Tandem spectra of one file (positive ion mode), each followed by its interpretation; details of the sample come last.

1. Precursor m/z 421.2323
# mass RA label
421.2327 100 C18H39NaO7P+ (precursor)
146.9817 47 C2H5NaO4P+
321.1433 39 C12H27NaO6P+ loss of C6H12O
221.0559 11
80.9481 9
373.1450 8
90.9759 7
110.0759 7
129.8782 7
66.0531 6
53.9372 6
Best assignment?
Likely Tri(butoxyethyl)phosphate, CCCCOCCOP(=O)(OCCOCCCC)OCCOCCCC or a close isomer (C18H39O7P, [M+Na]+). A better scan would help confirm this. (p = 0.75). Eluted at 6.7 min.
Possible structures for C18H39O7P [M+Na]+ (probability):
- Tri(butoxyethyl)phosphate, CCCCOCCOP(=O)(OCCOCCCC)OCCOCCCC 48%
- 2-[2-(2-dodecoxyethoxy)ethoxy]ethyl dihydrogen phosphate, CCCCCCCCCCCCOCCOCCOCCOP(=O)(O)O 4%
- other 48%

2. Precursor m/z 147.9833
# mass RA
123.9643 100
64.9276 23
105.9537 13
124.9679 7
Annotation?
Reads as inorganic or metal-containing ion. (p = 0.80). Eluted at 6.5 min.

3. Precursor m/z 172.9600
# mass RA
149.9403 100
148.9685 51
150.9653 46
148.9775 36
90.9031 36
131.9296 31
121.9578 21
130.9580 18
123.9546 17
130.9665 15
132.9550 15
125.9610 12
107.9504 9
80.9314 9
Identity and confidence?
Reads as inorganic or metal-containing ion. (p = 0.80). Eluted at 6.7 min.

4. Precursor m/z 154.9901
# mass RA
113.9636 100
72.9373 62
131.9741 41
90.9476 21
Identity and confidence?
Reads as inorganic or metal-containing ion. (p = 0.80). Eluted at 6.4 min.

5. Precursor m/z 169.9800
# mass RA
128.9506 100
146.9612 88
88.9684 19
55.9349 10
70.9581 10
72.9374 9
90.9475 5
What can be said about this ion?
Reads as inorganic or metal-containing ion. (p = 0.80). Eluted at 6.5 min.

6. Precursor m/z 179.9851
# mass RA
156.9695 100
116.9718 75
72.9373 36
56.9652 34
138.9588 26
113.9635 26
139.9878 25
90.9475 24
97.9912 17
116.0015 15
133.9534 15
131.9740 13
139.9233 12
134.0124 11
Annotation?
Reads as iron adduct ion (FeC5H6N3O+). (p = 0.94). Eluted at 6.6 min.

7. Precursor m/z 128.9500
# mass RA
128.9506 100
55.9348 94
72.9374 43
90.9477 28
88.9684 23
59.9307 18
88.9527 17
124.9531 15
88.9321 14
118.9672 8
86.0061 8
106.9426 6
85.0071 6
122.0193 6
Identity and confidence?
Reads as inorganic or metal-containing ion. (p = 0.80). Eluted at 6.5 min.

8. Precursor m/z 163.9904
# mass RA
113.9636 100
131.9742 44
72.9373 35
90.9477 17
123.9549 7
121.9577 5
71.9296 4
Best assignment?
Reads as inorganic or metal-containing ion. (p = 0.80). Eluted at 6.2 min.

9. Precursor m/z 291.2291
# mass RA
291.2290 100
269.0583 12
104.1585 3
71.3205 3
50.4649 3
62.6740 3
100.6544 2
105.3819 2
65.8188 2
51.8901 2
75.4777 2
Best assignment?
Tentative composition C17H32NaO2+. Another ion of the same compound would help confirm this. Eluted at 6.6 min.

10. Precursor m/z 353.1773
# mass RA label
353.1773 100 C20H22FN4O+ (precursor)
335.1664 70 C20H20FN4+ loss of H2O
333.1499 30
336.1695 10
331.1345 4
351.1627 3
334.1553 3
237.0588 3
90.9477 3
What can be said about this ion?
Tentative composition C20H22FN4O+. A better scan would help confirm this. (p = 0.88). Eluted at 6.5 min.

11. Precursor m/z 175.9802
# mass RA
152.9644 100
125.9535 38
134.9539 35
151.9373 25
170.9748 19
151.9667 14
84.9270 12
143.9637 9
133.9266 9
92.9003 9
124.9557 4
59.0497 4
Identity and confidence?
Reads as inorganic or metal-containing ion. (p = 0.80). Eluted at 6.7 min.

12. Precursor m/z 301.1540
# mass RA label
301.1542 100 C17H21N2O3+ (precursor)
273.1602 19 C16H21N2O2+ loss of CO
259.1433 4 C15H19N2O2+ loss of C2H2O
242.1416 4 C15H18N2O+•
241.1336 3 C15H17N2O+ loss of C2H4O2
274.1615 3
252.1314 2
165.9299 2
66.9682 2
82.9906 2
Annotation?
Likely formula C17H20N2O3 ([M+H]+, ion C17H21N2O3+). A better scan would help confirm this. (p = 0.72). Eluted at 6.6 min.

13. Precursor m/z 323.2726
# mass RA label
323.2731 100 C24H35+ (precursor)
213.1635 19 C16H21+ loss of C8H14
187.1470 12 C14H19+ loss of C10H16
95.0854 10 C7H11+
215.1799 8 C16H23+ loss of C8H12
227.1796 8 C17H23+ loss of C7H12
133.1012 7 C10H13+ loss of C14H22
135.1167 7 C10H15+ loss of C14H20
175.1483 7 C13H19+ loss of C11H16
159.1169 4 C12H15+ loss of C12H20
267.2112 4 C20H27+ loss of C4H8
81.0699 4 C6H9+
161.1325 4 C12H17+ loss of C12H18
109.1008 4 C8H13+
What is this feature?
Tentative composition C24H35+. (p = 0.88). Eluted at 6.7 min.

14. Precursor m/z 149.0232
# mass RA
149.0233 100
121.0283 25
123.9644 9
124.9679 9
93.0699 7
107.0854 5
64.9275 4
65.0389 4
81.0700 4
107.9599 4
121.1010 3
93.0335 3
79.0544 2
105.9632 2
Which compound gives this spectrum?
Composition C8H5O3+; not identified further. Eluted at 6.7 min.

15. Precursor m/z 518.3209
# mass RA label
104.1069 100 C5H14NO+
459.2463 43 C21H41NaO7P+ loss of C3H9N
146.9819 16 C2H5NaO4P+
86.0963 10 C5H12N+
285.0708 8
117.8482 8
493.7570 8
278.2098 7 C15H29NNaO2+
129.0255 7
79.0748 7
185.2218 7
Annotation?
Likely the lipid LPC 16:0 (C24H50NO7P, [M+Na]+). (p = 0.71). Eluted at 6.3 min.

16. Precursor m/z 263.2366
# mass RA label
263.2367 100 C18H31O+ (precursor)
95.0855 63 C7H11+ loss of C11H20O
81.0700 56 C6H9+ loss of C12H22O
245.2261 37 C18H29+ loss of H2O
109.1012 32 C8H13+ loss of C10H18O
67.0545 32 C5H7+ loss of C13H24O
121.1011 23 C9H13+ loss of C9H18O
149.1324 22 C11H17+ loss of C7H14O
135.1167 20 C10H15+ loss of C8H16O
123.1167 17 C9H15+ loss of C9H16O
93.0699 16 C7H9+ loss of C11H22O
133.1009 15 C10H13+ loss of C8H18O
107.0854 13 C8H11+ loss of C10H20O
147.1167 13 C11H15+ loss of C7H16O
Annotation?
Composition C18H31O+; not identified further. Class: Fatty Acyls. (p = 1.00). Eluted at 6.4 min.

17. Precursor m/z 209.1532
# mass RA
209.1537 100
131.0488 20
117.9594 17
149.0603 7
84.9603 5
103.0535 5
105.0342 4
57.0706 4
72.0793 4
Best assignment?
Tentative composition C13H21O2+. A better scan would help confirm this. Eluted at 6.3 min.

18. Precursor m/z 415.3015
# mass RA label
415.3030 100 C21H44NaO6+ (precursor)
115.0364 38 C3H8NaO3+
61.0286 3 C2H5O2+
106.9749 3
What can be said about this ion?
Tentative composition C21H44NaO6+. A better scan would help confirm this. (p = 0.84). Eluted at 6.4 min.

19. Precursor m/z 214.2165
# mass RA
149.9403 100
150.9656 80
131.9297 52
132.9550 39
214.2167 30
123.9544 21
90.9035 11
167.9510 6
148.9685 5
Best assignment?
Reads as inorganic or metal-containing ion. (p = 0.80). Eluted at 6.3 min.

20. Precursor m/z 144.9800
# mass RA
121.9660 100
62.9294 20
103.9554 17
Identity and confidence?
Reads as inorganic or metal-containing ion. A better scan would help confirm this. (p = 0.78). Eluted at 6.6 min.

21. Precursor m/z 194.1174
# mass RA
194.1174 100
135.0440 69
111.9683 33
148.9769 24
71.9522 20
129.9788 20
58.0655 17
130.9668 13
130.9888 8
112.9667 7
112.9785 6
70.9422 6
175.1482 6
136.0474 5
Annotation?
Likely formula C11H16NO2 ([M]+, ion C11H16NO2+). Eluted at 6.4 min.

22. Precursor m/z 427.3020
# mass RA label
427.3025 100 C22H44NaO6+ (precursor)
115.0367 50 C3H8NaO3+
321.8412 7
418.4693 6
307.2453 6
328.0386 6
340.2769 5
64.9397 5
66.9721 5
332.1007 5
What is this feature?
Likely formula C22H44O6 ([M+Na]+, ion C22H44NaO6+). A better scan would help confirm this. (p = 0.89). Eluted at 6.3 min.

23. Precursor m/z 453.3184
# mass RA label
453.3181 100 C24H46NaO6+ (precursor)
115.0366 33 C3H8NaO3+
361.2701 2 C21H38NaO3+ loss of C3H8O3
Annotation?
Tentative composition C24H46NaO6+. (p = 0.78). Eluted at 6.6 min.
Possible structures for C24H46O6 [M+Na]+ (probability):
- Sorbitan stearate, CCCCCCCCCCCCCCCCCC(=O)OCC(O)C1OCC(O)C1O 11%
- other 89%

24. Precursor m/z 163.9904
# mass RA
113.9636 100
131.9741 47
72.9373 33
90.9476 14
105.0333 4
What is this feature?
Reads as inorganic or metal-containing ion. (p = 0.80). Eluted at 6.6 min.

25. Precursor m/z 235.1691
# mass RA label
235.1691 100 C15H23O2+ (precursor)
179.1060 32 C11H15O2+ (piece *c1cc(C=O)cc(C(C)(C)C)c1O)
57.0704 23 C4H9+ (piece *C(C)(C)C)
213.0122 5
123.0441 3 C7H7O2+ loss of C8H16
170.9506 3
51.9040 2
Identity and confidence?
[M+H]+ of C15H22O2, probably 3,5-Ditert-butyl-4-hydroxybenzaldehyde, CC(C)(C)c1cc(C=O)cc(C(C)(C)C)c1O. (p = 0.88). Eluted at 6.3 min.
Possible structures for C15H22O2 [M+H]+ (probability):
- 3,5-Ditert-butyl-4-hydroxybenzaldehyde, CC(C)(C)c1cc(C=O)cc(C(C)(C)C)c1O 88%
- 3,5-Di-tert-butylsalicylaldehyde, CC(C)(C)c1cc(C=O)c(O)c(C(C)(C)C)c1 6%
- other 6%

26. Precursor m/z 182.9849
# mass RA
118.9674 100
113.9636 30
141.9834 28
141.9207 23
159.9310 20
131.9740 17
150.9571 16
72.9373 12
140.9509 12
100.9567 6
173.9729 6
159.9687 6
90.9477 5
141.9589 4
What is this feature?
Reads as inorganic or metal-containing ion. (p = 0.80). Eluted at 6.4 min.

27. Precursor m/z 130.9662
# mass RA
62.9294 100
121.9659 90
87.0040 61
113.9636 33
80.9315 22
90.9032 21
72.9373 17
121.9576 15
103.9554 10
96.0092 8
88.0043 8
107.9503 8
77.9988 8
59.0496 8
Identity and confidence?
Reads as inorganic or metal-containing ion. (p = 0.80). Eluted at 6.3 min.

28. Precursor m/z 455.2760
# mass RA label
155.0104 100 C3H8O5P+
98.9840 38 H4O4P+
173.0209 15 C3H10O6P+
229.0472 12 C6H14O7P+
57.0703 5 C4H9+
69.0701 5 C5H9+
57.0338 5 C3H5O+
Best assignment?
A weak lead: LPG O-15:1, C21H43O8P, [M+H]+. (p = 0.50). Eluted at 6.3 min.

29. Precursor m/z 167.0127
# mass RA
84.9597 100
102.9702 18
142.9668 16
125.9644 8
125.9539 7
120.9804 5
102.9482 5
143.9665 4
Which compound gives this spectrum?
Reads as inorganic or metal-containing ion. (p = 0.80). Eluted at 6.4 min.

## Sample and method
Organism: Rattus
Instrument: Q Exactive
Preparation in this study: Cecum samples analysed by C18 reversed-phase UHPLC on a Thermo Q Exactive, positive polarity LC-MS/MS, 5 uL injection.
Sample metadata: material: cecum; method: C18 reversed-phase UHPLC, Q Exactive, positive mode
Data set: SEED - Rat Cecum
MassIVE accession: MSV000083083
